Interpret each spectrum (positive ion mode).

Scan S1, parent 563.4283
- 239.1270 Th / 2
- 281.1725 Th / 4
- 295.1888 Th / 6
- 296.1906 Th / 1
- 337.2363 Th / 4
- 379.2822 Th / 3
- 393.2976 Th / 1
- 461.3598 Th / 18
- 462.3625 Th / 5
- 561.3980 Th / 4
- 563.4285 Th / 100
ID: Tentative composition C32H60NaO6+. Retention time: 7.4 min.
Peaks:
  563.4285 C32H60NaO6+ (precursor)
  337.2363 C20H33O4+
  281.1725 C14H26NaO4+
  239.1270 C13H19O4+

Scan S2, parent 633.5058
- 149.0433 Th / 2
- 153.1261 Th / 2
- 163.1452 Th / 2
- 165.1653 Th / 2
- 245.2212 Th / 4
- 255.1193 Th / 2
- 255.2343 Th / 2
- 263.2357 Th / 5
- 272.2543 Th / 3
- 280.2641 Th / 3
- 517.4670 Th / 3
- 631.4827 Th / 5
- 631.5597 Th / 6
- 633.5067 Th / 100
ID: Tentative composition C37H70NaO6+. A better scan would help confirm this. Retention time: 7.4 min.

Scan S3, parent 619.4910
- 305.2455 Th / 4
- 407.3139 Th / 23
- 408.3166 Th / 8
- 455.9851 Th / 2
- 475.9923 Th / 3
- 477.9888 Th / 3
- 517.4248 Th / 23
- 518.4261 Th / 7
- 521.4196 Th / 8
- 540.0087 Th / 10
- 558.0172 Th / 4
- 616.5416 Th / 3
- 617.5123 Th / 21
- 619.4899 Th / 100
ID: Tentative composition C36H68NaO6+. Another ion of the same compound would help confirm this. Retention time: 7.4 min.

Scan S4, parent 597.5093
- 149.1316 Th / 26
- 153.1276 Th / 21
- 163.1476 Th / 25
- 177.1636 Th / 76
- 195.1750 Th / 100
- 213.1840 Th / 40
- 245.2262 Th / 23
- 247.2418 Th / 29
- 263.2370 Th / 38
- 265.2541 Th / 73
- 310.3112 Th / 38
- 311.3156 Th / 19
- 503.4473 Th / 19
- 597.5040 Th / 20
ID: Tentative composition C36H69O6+. Retention time: 7.4 min.
Peaks:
  597.5040 C36H69O6+ (precursor)
  503.4473 C33H59O3+
  263.2370 C18H31O+
  247.2418 C18H31+
  245.2262 C18H29+
  213.1840 C13H25O2+
  195.1750 C13H23O+
  177.1636 C13H21+
  163.1476 C12H19+
  153.1276 C10H17O+
  149.1316 C11H17+

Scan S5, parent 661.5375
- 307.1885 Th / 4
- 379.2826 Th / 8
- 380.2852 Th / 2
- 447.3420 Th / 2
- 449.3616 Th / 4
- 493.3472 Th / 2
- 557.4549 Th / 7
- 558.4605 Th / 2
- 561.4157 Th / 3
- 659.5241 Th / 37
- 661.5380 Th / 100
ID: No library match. Candidate ion formulas, none certain: C41H73O6+, score 0.20. Retention time: 7.5 min.

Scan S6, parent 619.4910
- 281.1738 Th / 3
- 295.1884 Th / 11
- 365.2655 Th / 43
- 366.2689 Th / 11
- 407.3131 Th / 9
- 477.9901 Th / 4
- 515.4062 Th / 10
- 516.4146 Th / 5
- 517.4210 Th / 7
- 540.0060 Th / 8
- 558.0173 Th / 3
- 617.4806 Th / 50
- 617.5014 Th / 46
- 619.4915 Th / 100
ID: Composition C36H68NaO6+; not identified further. Another ion of the same compound would help confirm this. Retention time: 7.5 min.

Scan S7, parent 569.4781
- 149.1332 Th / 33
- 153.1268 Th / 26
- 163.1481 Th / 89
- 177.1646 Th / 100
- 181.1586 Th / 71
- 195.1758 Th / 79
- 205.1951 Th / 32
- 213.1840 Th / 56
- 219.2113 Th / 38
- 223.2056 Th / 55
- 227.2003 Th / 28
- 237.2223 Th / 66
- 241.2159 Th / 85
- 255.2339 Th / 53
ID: Tentative composition C34H65O6+. Retention time: 7.5 min.
Peaks:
  241.2159 C15H29O2+
  227.2003 C14H27O2+
  223.2056 C15H27O+
  219.2113 C16H27+
  213.1840 C13H25O2+
  205.1951 C15H25+
  181.1586 C12H21O+
  163.1481 C12H19+
  153.1268 C10H17O+
  149.1332 C11H17+

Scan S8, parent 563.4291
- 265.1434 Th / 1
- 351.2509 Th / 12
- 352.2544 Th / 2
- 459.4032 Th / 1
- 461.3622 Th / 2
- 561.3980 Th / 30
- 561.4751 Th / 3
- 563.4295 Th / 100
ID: Tentative composition C32H60NaO6+. A better scan would help confirm this. Retention time: 7.5 min.

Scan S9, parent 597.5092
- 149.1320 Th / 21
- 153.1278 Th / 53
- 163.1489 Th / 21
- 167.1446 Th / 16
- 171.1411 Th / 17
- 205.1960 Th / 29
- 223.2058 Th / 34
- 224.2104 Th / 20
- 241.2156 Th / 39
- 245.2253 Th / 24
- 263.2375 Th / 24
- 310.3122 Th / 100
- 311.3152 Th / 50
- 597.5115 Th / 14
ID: Composition C36H69O6+; not identified further. Retention time: 7.5 min.

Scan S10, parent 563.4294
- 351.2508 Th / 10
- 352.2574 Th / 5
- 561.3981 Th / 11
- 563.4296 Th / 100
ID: Likely formula C32H60O6 ([M+Na]+, ion C32H60NaO6+). A better scan would help confirm this. Retention time: 7.6 min.

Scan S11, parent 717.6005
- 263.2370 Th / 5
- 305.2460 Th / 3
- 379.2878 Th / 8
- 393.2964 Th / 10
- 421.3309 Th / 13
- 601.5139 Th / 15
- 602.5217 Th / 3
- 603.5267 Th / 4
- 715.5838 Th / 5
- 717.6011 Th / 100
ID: Tentative composition C43H82NaO6+. Retention time: 7.6 min.
Peaks:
  717.6011 C43H82NaO6+ (precursor)
  601.5139 C37H70NaO4+
  421.3309 C26H45O4+
  393.2964 C22H42NaO4+
  305.2460 C20H33O2+
  263.2370 C18H31O+

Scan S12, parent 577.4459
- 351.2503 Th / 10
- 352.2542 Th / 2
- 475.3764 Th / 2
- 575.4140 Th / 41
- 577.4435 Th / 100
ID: Tentative composition C33H62NaO6+. A better scan would help confirm this. Retention time: 7.7 min.

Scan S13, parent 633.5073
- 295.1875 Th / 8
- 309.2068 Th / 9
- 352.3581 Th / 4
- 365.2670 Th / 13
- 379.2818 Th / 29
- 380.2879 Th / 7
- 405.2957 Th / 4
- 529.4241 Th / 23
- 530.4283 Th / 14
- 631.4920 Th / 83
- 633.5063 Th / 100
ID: Tentative composition C37H70NaO6+. Retention time: 7.7 min.

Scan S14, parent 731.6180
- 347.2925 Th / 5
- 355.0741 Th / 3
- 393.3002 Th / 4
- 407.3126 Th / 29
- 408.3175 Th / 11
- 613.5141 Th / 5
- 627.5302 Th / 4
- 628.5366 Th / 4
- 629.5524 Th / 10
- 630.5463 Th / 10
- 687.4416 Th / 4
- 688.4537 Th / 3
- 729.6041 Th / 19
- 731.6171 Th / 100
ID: Tentative composition C44H84NaO6+. A better scan would help confirm this. Retention time: 7.7 min.

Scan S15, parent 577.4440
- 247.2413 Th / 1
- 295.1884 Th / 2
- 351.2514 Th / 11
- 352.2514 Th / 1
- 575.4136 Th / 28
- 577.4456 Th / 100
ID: Tentative composition C33H62NaO6+. A better scan would help confirm this. Retention time: 7.8 min.

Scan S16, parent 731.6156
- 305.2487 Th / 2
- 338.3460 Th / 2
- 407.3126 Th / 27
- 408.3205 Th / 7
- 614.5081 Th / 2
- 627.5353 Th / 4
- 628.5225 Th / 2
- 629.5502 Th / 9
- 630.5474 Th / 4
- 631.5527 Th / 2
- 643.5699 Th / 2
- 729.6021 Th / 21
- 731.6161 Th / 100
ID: Tentative composition C44H84NaO6+. A better scan would help confirm this. Retention time: 7.8 min.
Peaks:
  731.6161 C44H84NaO6+ (precursor)
  629.5502 C41H73O4+
  407.3126 C23H44NaO4+

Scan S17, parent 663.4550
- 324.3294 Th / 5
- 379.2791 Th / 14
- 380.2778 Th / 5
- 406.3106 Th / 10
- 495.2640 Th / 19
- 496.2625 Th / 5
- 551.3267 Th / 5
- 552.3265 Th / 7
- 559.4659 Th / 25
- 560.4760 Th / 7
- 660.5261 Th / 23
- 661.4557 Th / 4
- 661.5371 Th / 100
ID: Tentative composition C42H64O4P+. A better scan would help confirm this. Retention time: 7.8 min.

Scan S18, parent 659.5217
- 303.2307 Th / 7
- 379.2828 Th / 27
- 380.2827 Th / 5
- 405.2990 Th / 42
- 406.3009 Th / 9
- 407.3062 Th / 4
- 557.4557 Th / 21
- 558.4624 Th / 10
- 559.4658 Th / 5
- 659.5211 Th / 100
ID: Tentative composition C39H72NaO6+. Retention time: 7.8 min.
Peaks:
  659.5211 C39H72NaO6+ (precursor)
  405.2990 C25H41O4+
  303.2307 C20H31O2+

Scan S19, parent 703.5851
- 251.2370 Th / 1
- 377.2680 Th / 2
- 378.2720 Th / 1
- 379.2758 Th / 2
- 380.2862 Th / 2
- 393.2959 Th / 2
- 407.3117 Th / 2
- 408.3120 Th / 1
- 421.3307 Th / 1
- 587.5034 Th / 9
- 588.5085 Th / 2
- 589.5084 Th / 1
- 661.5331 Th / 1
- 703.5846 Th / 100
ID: Tentative composition C42H80NaO6+. A better scan would help confirm this. Retention time: 7.9 min.

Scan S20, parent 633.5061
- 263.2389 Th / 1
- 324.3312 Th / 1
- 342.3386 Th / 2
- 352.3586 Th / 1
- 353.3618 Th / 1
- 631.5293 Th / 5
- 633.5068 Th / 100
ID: Tentative composition C37H70NaO6+. A better scan would help confirm this. Retention time: 7.9 min.

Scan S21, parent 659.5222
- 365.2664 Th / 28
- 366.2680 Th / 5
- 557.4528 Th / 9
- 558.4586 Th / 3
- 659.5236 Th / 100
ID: Tentative composition C39H72NaO6+. Retention time: 8.0 min.

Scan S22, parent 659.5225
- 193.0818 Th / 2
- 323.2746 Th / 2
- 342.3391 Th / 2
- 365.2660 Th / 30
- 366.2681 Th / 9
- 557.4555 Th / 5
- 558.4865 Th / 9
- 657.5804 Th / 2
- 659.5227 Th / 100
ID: Tentative composition C39H72NaO6+. A better scan would help confirm this. Retention time: 8.1 min.
Peaks:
  659.5227 C39H72NaO6+ (precursor)
  365.2660 C20H38NaO4+

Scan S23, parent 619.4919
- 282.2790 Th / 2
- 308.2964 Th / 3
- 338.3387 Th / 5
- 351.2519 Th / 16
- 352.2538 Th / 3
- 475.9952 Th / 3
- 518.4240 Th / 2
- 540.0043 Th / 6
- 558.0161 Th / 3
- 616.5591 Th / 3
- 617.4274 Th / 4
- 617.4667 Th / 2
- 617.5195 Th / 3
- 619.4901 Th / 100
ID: Tentative composition C36H68NaO6+. A better scan would help confirm this. Retention time: 8.1 min.

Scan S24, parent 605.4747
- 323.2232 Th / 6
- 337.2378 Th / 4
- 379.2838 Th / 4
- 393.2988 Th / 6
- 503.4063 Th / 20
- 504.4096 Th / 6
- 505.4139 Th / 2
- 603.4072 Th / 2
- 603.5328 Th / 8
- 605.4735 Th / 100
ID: Tentative composition C35H66NaO6+. Retention time: 8.1 min.
Peaks:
  605.4735 C35H66NaO6+ (precursor)
  393.2988 C24H41O4+
  379.2838 C23H39O4+
  337.2378 C20H33O4+

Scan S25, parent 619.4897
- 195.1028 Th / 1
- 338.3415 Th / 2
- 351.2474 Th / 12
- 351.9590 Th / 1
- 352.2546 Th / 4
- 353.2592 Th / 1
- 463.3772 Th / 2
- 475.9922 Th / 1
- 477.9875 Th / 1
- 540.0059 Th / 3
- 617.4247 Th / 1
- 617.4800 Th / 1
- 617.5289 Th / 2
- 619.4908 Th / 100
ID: Tentative composition C36H68NaO6+. A better scan would help confirm this. Retention time: 8.2 min.

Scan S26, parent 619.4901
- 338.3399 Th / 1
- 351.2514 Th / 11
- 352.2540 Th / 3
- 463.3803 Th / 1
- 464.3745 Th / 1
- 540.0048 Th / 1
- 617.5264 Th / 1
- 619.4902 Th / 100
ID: Tentative composition C36H68NaO6+. A better scan would help confirm this. Retention time: 8.2 min.

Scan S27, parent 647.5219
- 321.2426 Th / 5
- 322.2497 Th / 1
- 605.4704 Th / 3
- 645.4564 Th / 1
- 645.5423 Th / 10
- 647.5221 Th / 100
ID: Tentative composition C38H72NaO6+. A better scan would help confirm this. Retention time: 8.2 min.

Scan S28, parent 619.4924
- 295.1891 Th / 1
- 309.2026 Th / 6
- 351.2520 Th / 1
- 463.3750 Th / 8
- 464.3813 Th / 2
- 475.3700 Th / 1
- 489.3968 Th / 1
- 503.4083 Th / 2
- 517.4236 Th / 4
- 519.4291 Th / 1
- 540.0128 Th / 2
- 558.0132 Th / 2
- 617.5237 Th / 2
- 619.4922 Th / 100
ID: Tentative composition C36H68NaO6+. A better scan would help confirm this. Retention time: 8.2 min.
Peaks:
  619.4922 C36H68NaO6+ (precursor)
  503.4083 C30H56NaO4+
  463.3750 C27H52NaO4+
  351.2520 C21H35O4+
  309.2026 C16H30NaO4+
  295.1891 C17H27O4+

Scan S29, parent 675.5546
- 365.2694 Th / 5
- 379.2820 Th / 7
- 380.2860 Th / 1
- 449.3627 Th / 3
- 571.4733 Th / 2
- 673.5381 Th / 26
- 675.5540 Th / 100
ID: Tentative composition C42H75O6+. A better scan would help confirm this. Retention time: 8.3 min.

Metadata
Instrument: maXis
This injection: run type: standard; method: LC-MS/MS, maXis Q-ToF, positive mode; material: synthetic acyl ester mixture with fatty acid C5:0
Study: Synthetic mixtures of acyl esters
Tags: acyl esters, lipid
